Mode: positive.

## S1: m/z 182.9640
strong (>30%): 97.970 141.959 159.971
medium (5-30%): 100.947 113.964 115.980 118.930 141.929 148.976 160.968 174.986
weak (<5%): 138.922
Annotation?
Likely inorganic or metal-containing ion. Observed at 80 s.

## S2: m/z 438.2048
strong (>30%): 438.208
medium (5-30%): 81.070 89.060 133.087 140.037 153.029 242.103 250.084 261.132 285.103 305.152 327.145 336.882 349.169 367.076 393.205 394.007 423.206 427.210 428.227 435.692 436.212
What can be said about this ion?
Fragments with one fitting formula: 153.029 C6H5N2O3+, 89.060 C4H9O2+, 81.070 C6H9+. Commonly read as 89.060 (polyethylene glycol unit), though other structures fit. No formula scored well. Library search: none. Observed at 173 s.

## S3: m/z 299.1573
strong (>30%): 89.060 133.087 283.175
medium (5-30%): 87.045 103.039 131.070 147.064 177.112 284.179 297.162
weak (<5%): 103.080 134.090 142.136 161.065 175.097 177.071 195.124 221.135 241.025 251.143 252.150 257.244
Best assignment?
Fragments with one fitting formula: 131.070 C6H11O3+, 103.039 C4H7O3+, 89.060 C4H9O2+, 87.045 C4H7O2+. Commonly read as 89.060 (polyethylene glycol unit), though other structures fit. No formula scored well. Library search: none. Observed at 132 s.

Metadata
Species: Homo sapiens
MS platform: maXis impact HD
Extract: 90% ethanol-water
Method: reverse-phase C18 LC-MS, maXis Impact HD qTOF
Material: stool (fecal swab)
Dataset: American Gut Phase 1 - Metabolomics
